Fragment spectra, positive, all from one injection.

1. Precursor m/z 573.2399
**major (>50%)** 438.2090
**moderate (15-50%)** 573.2402 [precursor]	292.1514 [C20H19FN+]	308.1464	290.1347 [C20H17FN+]	439.2125	250.1039 [C17H13FN+]	420.1990	464.1884
**minor (<15%)** 293.1532	294.1299	309.1498	291.1398	402.1866	123.0420	436.1936	421.2015	316.1160	465.1912	137.0590	292.0765	316.1509 [C22H19FN+]	318.1684 [C22H21FN+]	181.0848 [C5H13N2O5+]	278.1337	251.1066	437.2226	280.1490	255.1225	350.1901	440.2179	276.1169	237.1118	306.1316	531.1918	307.1330
Interpretation: Ion formula probably C33H34FN2O6+. Class: Pyrroles. This scan alone may not settle the call. Estimated probability 0.70. Retention 5.8 min.

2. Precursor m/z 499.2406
**major (>50%)** 380.2029	338.1566
**moderate (15-50%)** 406.1823	381.2054	320.1453	339.1595	238.1036 [C16H13FN+]
**minor (<15%)** 407.1859	306.1299	346.1241 [C22H17FNO2+]	321.1473	337.1502	276.1196 [C19H15FN+]	499.2419 [precursor]	292.1507	239.1079	382.2092	184.0746	280.1482	364.1357	120.0459	408.1880	237.0993	101.0615	307.1307	209.0807	123.0441	123.0822	340.1607
Interpretation: Likely CC(C)c1c(C(=O)Nc2ccccc2)c(-c2ccccc2)c(-c2ccc(F)cc2)n1CCCCC(=O)O (C31H31FN2O3, [M+H]+). Class: Pyrroles. Estimated probability 0.74. Retention 7.0 min.
Candidates for C31H31FN2O3 [M+H]+, with the chance of each: CC(C)c1c(C(=O)Nc2ccccc2)c(-c2ccccc2)c(-c2ccc(F)cc2)n1CCCCC(=O)O, p=0.74 | something else, p=0.26

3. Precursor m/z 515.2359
**major (>50%)** 380.2029	338.1566
**moderate (15-50%)** 406.1830	381.2066	339.1598	320.1452
**minor (<15%)** 238.1043 [C16H13FN+]	407.1844	346.1249 [C22H17FNO2+]	321.1487	515.2358 [precursor]	337.1481 [C21H21O4+]	306.1307	108.0455	382.2092	280.1521	123.0426	276.1210	239.1094	378.1891	181.0852	237.1035	137.0592	197.0798	362.1954
Interpretation: C31H32FN2O4+; most likely C31H31FN2O4 as [M+H]+. No structure assigned. Estimated probability 0.84. Retention 6.2 min.
Candidates for C31H31FN2O4 [M+H]+, with the chance of each: CC(C)c1c(C(=O)Nc2ccc(O)cc2)c(-c2ccccc2)c(-c2ccc(F)cc2)n1CCCCC(=O)O (in silico), p=0.16 | something else, p=0.84

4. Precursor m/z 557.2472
**major (>50%)** 308.1457	438.2076 [C29H28NO3+]
**moderate (15-50%)** 294.1318	123.0423	181.0857	439.2124	295.1173 [C19H16FO2+]	209.0802	295.1514	292.1504 [C20H19FN+]	137.0578	306.1291 [C23H16N+]	557.2477 [precursor]	309.1526	223.0947 [C16H12F+]	197.0806	292.0802	195.0982 [C6H15N2O5+]	237.1140	290.1325	296.1462	179.1054 [C6H15N2O4+]
**minor (<15%)** 251.1281 [C14H19O4+]	420.1987	253.1057 [C17H14FO+]	235.1325 [C9H19N2O5+]	311.1486 [C20H20FO2+]	193.0836 [C6H13N2O5+]	440.2224 [C29H30NO3+]	250.1041 [C17H13FN+]	297.1339	311.1883 [C17H27O5+]	402.1857	211.0952	179.0661	97.0662 [C6H9O+]
Interpretation: Tentatively CC(C)c1c(C(=O)Nc2ccccc2)c(-c2ccc(F)cc2)c(-c2ccccc2)n1CCC(O)CC(=O)CC(=O)O or a related isomer (C33H33FN2O5, [M+H]+). Class: Pyrroles. This scan alone may not settle the call. Estimated probability 0.52. Retention 6.3 min.

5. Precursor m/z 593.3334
**major (>50%)** 180.1032 [C10H14NO2+]
**moderate (15-50%)** 303.1712 [C17H23N2O3+]
**minor (<15%)** 343.1670 [C19H23N2O4+]	181.1068	344.1729 [C14H24N4O6+•]	304.1743	468.2488	124.0770 [C7H10NO+]	469.2537	308.1466
Interpretation: Tentatively Urobilinogen, CCC1=C(C)C(Cc2[nH]c(Cc3[nH]c(CC4NC(=O)C(C)=C4CC)c(C)c3CCC(=O)O)c(CCC(=O)O)c2C)NC1=O (C33H44N4O6, [M+H]+). Class: Tetrapyrroles and derivatives. Estimated probability 0.69. Retention 5.8 min.
Candidates for C33H44N4O6 [M+H]+, with the chance of each: Urobilinogen, CCC1=C(C)C(Cc2[nH]c(Cc3[nH]c(CC4NC(=O)C(C)=C4CC)c(C)c3CCC(=O)O)c(CCC(=O)O)c2C)NC1=O, p=0.69 | CCC1=C(C)C(Cc2[nH]c(Cc3[nH]c(CC4NC(=O)C(CC)=C4C)c(C)c3CCC(=O)O)c(CCC(=O)O)c2C)NC1=O, p=0.06 | something else, p=0.25

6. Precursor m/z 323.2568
**major (>50%)** 135.1180 [C10H15+]	121.1021 [C9H13+]	149.1342 [C11H17+]	107.0870 [C8H11+]	163.1493 [C12H19+]
**moderate (15-50%)** 109.1022 [C8H13+]	93.0716 [C7H9+]	83.0865 [C6H11+]	95.0870 [C7H11+]	247.2429	139.1127 [C9H15O+]	97.1024 [C7H13+]	125.0978 [C8H13O+]	97.0648 [C6H9O+]	265.2550 [C18H33O+]	123.0813	81.0713 [C6H9+]	123.1174 [C9H15+]	153.1288 [C10H17O+]	177.1637	111.0815 [C7H11O+]	191.1811	85.1015 [C6H13+]	111.1172 [C8H15+]	69.0707 [C5H9+]	321.2075
**minor (<15%)** 136.1223	205.1934	181.1603 [C12H21O+]	167.1423 [C9H20NaO+]	137.1351	195.1764 [C13H23O+]	79.0558 [C6H7+]	122.1055	265.1081	209.0805
Interpretation: Ion formula probably C18H36NaO3+. Estimated probability 0.75. Retention 7.6 min.
Candidates for C18H36O3 [M+Na]+, with the chance of each: 18-hydroxyoctadecanoic acid, O=C(O)CCCCCCCCCCCCCCCCCO, p=0.24 | 10(S)-Hydroxyoctadecanoic acid, CCCCCCCCC(O)CCCCCCCCC(=O)O, p=0.11 | 9-hydroxy-octadecanoate, CCCCCCCCCC(O)CCCCCCCC(=O)O, p=0.04 | 11-Hydroxystearic acid, CCCCCCCC(O)CCCCCCCCCC(=O)O, p=0.04 | something else, p=0.57

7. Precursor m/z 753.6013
**major (>50%)** 357.2802 [C24H37O2+]	359.2959 [C24H39O2+]
**moderate (15-50%)** 358.2849	339.2690 [C24H35O+]	360.2975
**minor (<15%)** 375.2906 [C24H39O3+]	135.1185 [C10H15+]	341.2835	249.1866 [C16H25O2+]	195.1378	373.2758 [C24H37O3+]	209.1546 [C13H21O2+]	263.2027 [C17H27O2+]	149.1346 [C11H17+]	355.2617	323.2758 [C24H35+]	209.0769	123.0436	181.1232 [C11H17O2+]	161.1329 [C12H17+]	163.1496 [C12H19+]	177.1644 [C13H21+]	374.2775	181.0861 [C10H13O3+]	356.2679	223.1702 [C14H23O2+]	147.1167	267.1193 [C21H15+]	175.1475	137.0586	151.1125 [C10H15O+]	217.1971 [C16H25+]	376.2940	751.3820	197.0786	123.0818
Interpretation: Ion formula probably C48H81O6+. Class: Steroids and steroid derivatives. Estimated probability 0.69. Retention 7.5 min.

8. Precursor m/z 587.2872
**major (>50%)** 299.1405 [C17H19N2O3+]	587.2891
**moderate (15-50%)** 558.0143	123.0421	343.1687 [C19H23N2O4+]	251.1244 [C9H19N2O6+]	585.2852
**minor (<15%)** 267.1216 [C12H17N3O4+•]	255.1239	237.1128	123.0821	193.0891 [C14H11N+•]	195.1008 [C9H13N3O2+•]	197.0797	297.1298 [C22H17O+]	300.1447	181.0846 [C5H13N2O5+]	341.1592 [C15H23N3O6+•]	209.0790	301.1530 [C12H21N4O5+]	223.0957 [C7H15N2O6+]	137.0590	211.0954 [C6H15N2O6+]	139.0769 [C8H11O2+]	281.1362 [C22H17+]	464.2238	475.9827	345.1528 [C23H21O3+]	159.1196	235.1320 [C9H19N2O5+]	253.1036 [C20H13+]	239.1267 [C8H19N2O6+]	313.1655	253.1411 [C9H21N2O6+]	283.1188 [C14H19O6+]	107.0851
Interpretation: Ion formula probably C33H39N4O6+. This scan alone may not settle the call. Estimated probability 0.75. Retention 5.6 min.
Candidates for C33H38N4O6 [M+H]+, with the chance of each: CC=C1C(=Cc2[nH]c(C=c3[nH]c(=CC4=NC(=O)C(CC)=C4C)c(C)c3CCC(=O)O)c(CCC(=O)O)c2C)N=C(O)C1C, p=0.11 | C=Cc1c(CC2=NC(=O)C(CCC(=O)O)=C2C)[nH]c(Cc2[nH]c(CC3=NC(=O)C(CCC(=O)O)=C3C)c(C)c2CC)c1C, p=0.04 | something else, p=0.85

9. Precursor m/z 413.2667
**major (>50%)** 413.2666 [precursor]
**moderate (15-50%)** 255.2112	398.3454
**minor (<15%)** 273.2205 [C17H30NaO+]	223.0951 [C10H16NaO4+]	161.1339 [C12H17+]	209.0811	133.1029 [C10H13+]	269.1912	123.0825	97.0675	101.0603 [C5H9O2+]	119.0884	255.1191	135.1166	173.1343 [C13H17+]	297.1859 [C18H26NaO2+]	123.0419	113.0582 [C4H10NaO2+]	99.0462	95.0866 [C7H11+]	147.1188 [C11H15+]	281.1371	149.0602 [C9H9O2+]	116.0449	131.0885	195.1011 [C9H16NaO3+]	169.0929	227.1782	109.0679	110.1103	133.0671	253.1837 [C15H25O3+]	96.0885	121.1009	187.1161
Interpretation: C24H38NaO4+; most likely C24H38O4 as [M+Na]+. No structure assigned. Estimated probability 0.76. Retention 6.2 min.
Candidates for C24H38O4 [M+Na]+, with the chance of each: Apocholic acid, CC(CCC(=O)O)C1CCC2=C3CCC4CC(O)CCC4(C)C3CC(O)C21C, p=0.27 | something else, p=0.73

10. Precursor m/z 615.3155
**major (>50%)** 313.1539	202.0853	325.1536
**moderate (15-50%)** 615.3154 [precursor]
**minor (<15%)** 314.1568	490.2315	326.1561	367.1653	146.0597	492.2735 [C28H39NNaO5+]	123.0435	281.1666	203.0902	211.0936 [C6H15N2O6+]	181.0859	329.1566 [C23H21O2+]	237.1114	491.2317	137.0600	197.0781	123.0818	613.3187	295.1518	493.2832	180.1020	341.1601	255.1219	327.1419	315.1574	193.0833	311.1470	235.1317	177.0910	179.1060	188.0694
Interpretation: Tentatively Urobilinogen, CCC1=C(C)C(Cc2[nH]c(Cc3[nH]c(CC4NC(=O)C(C)=C4CC)c(C)c3CCC(=O)O)c(CCC(=O)O)c2C)NC1=O (C33H44N4O6, [M+Na]+). Class: Tetrapyrroles and derivatives. Estimated probability 0.53. Retention 5.8 min.
Candidates for C33H44N4O6 [M+Na]+, with the chance of each: Urobilinogen, CCC1=C(C)C(Cc2[nH]c(Cc3[nH]c(CC4NC(=O)C(C)=C4CC)c(C)c3CCC(=O)O)c(CCC(=O)O)c2C)NC1=O, p=0.53 | CCC1=C(C)C(Cc2[nH]c(Cc3[nH]c(CC4NC(=O)C(CC)=C4C)c(C)c3CCC(=O)O)c(CCC(=O)O)c2C)NC1=O, p=0.16 | something else, p=0.31

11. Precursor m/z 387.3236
**major (>50%)** 115.0880 [C5H11N2O+]
**moderate (15-50%)** 116.0724 [C5H10NO2+]	255.1202	145.1012 [C11H13+]	133.1004	123.0436	70.0665 [C4H8N+]	119.0868 [C9H11+]	325.2554
**minor (<15%)** 352.2880 [C21H38NO3+]	121.1021 [C9H13+]	139.0784	169.0874 [C9H13O3+]	147.1178 [C11H15+]	97.0681	123.0824	141.0646	370.2949	81.0708 [C6H9+]	351.3077	183.0637	111.1193	237.1099	139.0075	199.1493 [C15H19+]	93.0737	113.0690	114.0575	95.0880	181.0864 [C10H13O3+]	135.0823 [C9H11O+]	197.1313 [C10H17N2O2+]	159.0783 [C6H11N2O3+]	137.0949	371.2727	161.1319
Interpretation: Ion formula probably C21H43N2O4+. Estimated probability 0.77. Retention 6.3 min.

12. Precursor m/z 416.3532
**major (>50%)** 416.3525 [precursor]
**moderate (15-50%)** 255.2141 [C19H27+]	273.2211
**minor (<15%)** 398.3438 [C27H44NO+]	147.1184 [C11H15+]	270.1926	119.0862 [C9H11+]	161.1348 [C12H17+]	269.1910	215.1808 [C16H23+]	109.1025 [C8H13+]	123.0823	113.0622	145.1025 [C11H13+]	414.2664	159.1162	95.0873 [C7H11+]	399.3434	121.1028 [C9H13+]	135.1192	173.1341 [C13H17+]	298.1871	137.0979 [C9H13O+]	135.0825 [C9H11O+]	209.0806	149.0985 [C10H13O+]	225.1632	157.0194	147.0810 [C10H11O+]	149.1378	110.1058	251.1407	139.0756 [C8H11O2+]	185.1336 [C14H17+]	228.1801	271.2021
Interpretation: [M+H]+ of C27H45NO2; probably Tomatidine, CC1CCC2(NC1)OC1CC3C4CCC5CC(O)CCC5(C)C4CCC3(C)C1C2C or a near isomer. Estimated probability 0.83. Retention 6.2 min.
Candidates for C27H45NO2 [M+H]+, with the chance of each: Tomatidine, CC1CCC2(NC1)OC1CC3C4CCC5CC(O)CCC5(C)C4CCC3(C)C1C2C, p=0.48 | CC1=C(CCC(C)CN)OC2CC3C4CCC5CC(O)CCC5(C)C4CCC3(C)C12, p=0.31 | Jurubidine, CC1CCC2(OC1)OC1CC3C4CCC5CC(N)CCC5(C)C4CCC3(C)C1C2C, p=0.06 | something else, p=0.15

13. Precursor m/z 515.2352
**major (>50%)** 380.2032	338.1556	406.1816 [C28H24NO2+]
**moderate (15-50%)** 381.2058	320.1462	407.1846	238.1044 [C16H13FN+]	339.1606
**minor (<15%)** 306.1298	515.2346 [precursor]	346.1269 [C22H17FNO2+]	394.1832	136.0414	280.1483	251.1245 [C18H16F+]	123.0429	321.1480	337.1480 [C21H21O4+]	123.0818	364.1346	237.1022	382.2086	209.0801	108.0454	137.0592	292.1452	97.0644	276.1227	307.1304	362.1930	277.1074	113.0626	197.0818	101.0608	183.0628	253.1051
Interpretation: C31H32FN2O4+; most likely C31H31FN2O4 as [M+H]+. No structure assigned. Estimated probability 0.83. Retention 6.9 min.
Candidates for C31H31FN2O4 [M+H]+, with the chance of each: CC(C)c1c(C(=O)Nc2ccc(O)cc2)c(-c2ccccc2)c(-c2ccc(F)cc2)n1CCCCC(=O)O (in silico), p=0.16 | something else, p=0.84

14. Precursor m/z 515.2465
**major (>50%)** 380.2037 [C15H30N3O8+]	406.1819 [C14H26N6O8+•]
**moderate (15-50%)** 338.1564	381.2063	320.1450 [C7H22N5O9+]	123.0428	123.0820
**minor (<15%)** 407.1898 [C14H27N6O8+]	339.1620	179.0695 [C6H7N6O+]	237.1118	251.1256	267.1216	515.2408	238.1036	195.1011 [C7H11N6O+]	137.0596	209.0813	329.1573	255.1216	306.1294 [C6H20N5O9+]	193.0875 [C11H13O3+]	513.2677	197.0782	183.0633	346.1243	181.0823	253.1069	137.0983 [C9H13O+]	357.1494 [C19H21N2O5+]	97.0683	163.0745 [C6H7N6+]	239.1084 [C16H15O2+]	211.0954	95.0855 [C7H11+]	269.1393
Interpretation: Ion formula probably C21H35N6O9+. This spectrum alone may not be enough to confirm it. Estimated probability 0.63. Retention 6.9 min.

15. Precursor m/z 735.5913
**major (>50%)** 359.2953 [C24H39O2+]
**moderate (15-50%)** 360.3000	341.2847 [C24H37O+]	195.1414	323.2757 [C24H35+]
**minor (<15%)** 149.1337 [C11H17+]	177.1637	163.1496 [C12H19+]	263.2007	249.1844	135.1190 [C10H15+]	123.0437	109.1027 [C8H13+]	209.1557 [C13H21O2+]	123.0815	121.1023 [C9H13+]	267.1218	151.1501 [C11H19+]	235.1694 [C15H23O2+]	324.2788	209.0805	191.1823 [C14H23+]	255.1201	181.0832	151.1122 [C10H15O+]	95.0873 [C7H11+]	211.0982 [C11H15O4+]	181.1248 [C11H17O2+]	245.2279 [C18H29+]	137.0577	179.1064	195.1009	342.2848	189.1642 [C14H21+]	217.1976 [C16H25+]	123.1178 [C9H15+]
Interpretation: Tentatively CC(CCC(=O)OC1CCC2(C)C(CCC3C2CCC2(C)C(C(C)CCC(=O)O)CCC32)C1)C1CCC2C3CCC4CC(O)CCC4(C)C3CCC12C or a related isomer (C48H78O5, [M+H]+). Class: Steroids and steroid derivatives. Estimated probability 0.51. Retention 7.4 min.
Candidates for C48H78O5 [M+H]+, with the chance of each: CC(CCC(=O)OC1CCC2(C)C(CCC3C2CCC2(C)C(C(C)CCC(=O)O)CCC32)C1)C1CCC2C3CCC4CC(O)CCC4(C)C3CCC12C, p=0.20 | CC(CCC(=O)OC(=O)CCC(C)C1CCC2C3CCC4CC(O)CCC4(C)C3CCC12C)C1CCC2C3CCC4CC(O)CCC4(C)C3CCC12C, p=0.12 | something else, p=0.68

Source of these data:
Source given for the study: Homo sapiens
Acquired on: maXis
Preparation in this study: Ethanol extraction of food, fecal and plasma samples; C18 reversed-phase UHPLC, positive polarity, Bruker maXis Impact qTOF LC-MS/MS.
This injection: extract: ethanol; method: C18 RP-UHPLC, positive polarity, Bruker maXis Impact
Project: CIAO C18-LC-MS/MS Positive Polarity
Accession: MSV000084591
